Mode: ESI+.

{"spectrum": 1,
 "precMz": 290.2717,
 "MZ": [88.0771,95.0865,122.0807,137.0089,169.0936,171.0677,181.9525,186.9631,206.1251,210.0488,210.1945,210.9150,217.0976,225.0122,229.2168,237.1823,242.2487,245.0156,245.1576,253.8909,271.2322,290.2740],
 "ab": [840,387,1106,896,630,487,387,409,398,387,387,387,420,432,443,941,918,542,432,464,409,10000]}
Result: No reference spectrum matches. No formula scored well. tR 4.1 min.

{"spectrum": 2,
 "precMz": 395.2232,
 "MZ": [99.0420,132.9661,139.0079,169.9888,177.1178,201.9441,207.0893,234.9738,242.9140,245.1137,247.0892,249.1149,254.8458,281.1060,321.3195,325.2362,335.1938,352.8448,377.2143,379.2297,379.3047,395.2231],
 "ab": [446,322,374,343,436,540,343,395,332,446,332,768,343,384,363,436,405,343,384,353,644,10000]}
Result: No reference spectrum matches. No formula scored well. tR 4.1 min.

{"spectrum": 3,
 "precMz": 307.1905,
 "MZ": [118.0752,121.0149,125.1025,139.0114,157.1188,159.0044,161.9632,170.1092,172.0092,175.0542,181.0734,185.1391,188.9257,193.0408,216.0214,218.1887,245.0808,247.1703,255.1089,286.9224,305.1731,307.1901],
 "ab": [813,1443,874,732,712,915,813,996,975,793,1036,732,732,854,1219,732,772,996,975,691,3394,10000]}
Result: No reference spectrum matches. No formula scored well. Precursor loses C2H4O2 to 247.1703. tR 4.2 min.

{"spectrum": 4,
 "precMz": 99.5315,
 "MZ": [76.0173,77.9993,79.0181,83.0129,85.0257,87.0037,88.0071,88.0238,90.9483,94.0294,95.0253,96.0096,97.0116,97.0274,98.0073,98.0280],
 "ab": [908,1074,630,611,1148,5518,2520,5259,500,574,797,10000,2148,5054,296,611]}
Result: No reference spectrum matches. No formula scored well. tR 4.2 min.

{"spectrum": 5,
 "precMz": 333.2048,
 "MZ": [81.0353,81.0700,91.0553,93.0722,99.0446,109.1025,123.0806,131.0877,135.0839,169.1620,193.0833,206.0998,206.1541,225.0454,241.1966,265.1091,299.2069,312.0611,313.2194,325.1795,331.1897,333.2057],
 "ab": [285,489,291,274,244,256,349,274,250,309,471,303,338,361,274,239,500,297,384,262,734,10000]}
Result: Ion formula probably C18H30NaO4+. tR 4.2 min.

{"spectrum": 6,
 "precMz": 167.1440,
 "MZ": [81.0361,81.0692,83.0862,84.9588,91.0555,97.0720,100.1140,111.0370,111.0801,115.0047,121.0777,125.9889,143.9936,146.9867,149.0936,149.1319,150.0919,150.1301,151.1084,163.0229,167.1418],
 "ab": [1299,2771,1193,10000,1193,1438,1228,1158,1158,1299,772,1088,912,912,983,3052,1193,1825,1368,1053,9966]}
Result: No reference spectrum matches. No formula scored well. Precursor loses C4H8 to 111.0801. By mass alone: 83.0862 C6H11+. tR 4.2 min.

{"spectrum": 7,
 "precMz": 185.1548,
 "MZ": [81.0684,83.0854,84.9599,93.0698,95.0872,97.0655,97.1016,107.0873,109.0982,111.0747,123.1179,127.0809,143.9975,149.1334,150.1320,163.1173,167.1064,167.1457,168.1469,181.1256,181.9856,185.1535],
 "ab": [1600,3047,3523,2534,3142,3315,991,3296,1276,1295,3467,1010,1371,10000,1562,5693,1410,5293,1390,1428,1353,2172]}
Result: Ion C11H21O2+, likely [M+H]+ of C11H20O2; structure open. tR 4.3 min.

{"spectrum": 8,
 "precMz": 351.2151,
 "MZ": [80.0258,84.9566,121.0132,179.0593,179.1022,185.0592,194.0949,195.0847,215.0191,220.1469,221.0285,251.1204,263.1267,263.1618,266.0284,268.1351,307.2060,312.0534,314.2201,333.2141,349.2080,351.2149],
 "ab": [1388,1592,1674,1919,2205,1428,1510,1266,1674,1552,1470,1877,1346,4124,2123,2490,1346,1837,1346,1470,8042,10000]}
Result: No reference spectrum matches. No formula scored well. tR 4.3 min.

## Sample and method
Acquired on: maXis
This injection: run type: blank
Data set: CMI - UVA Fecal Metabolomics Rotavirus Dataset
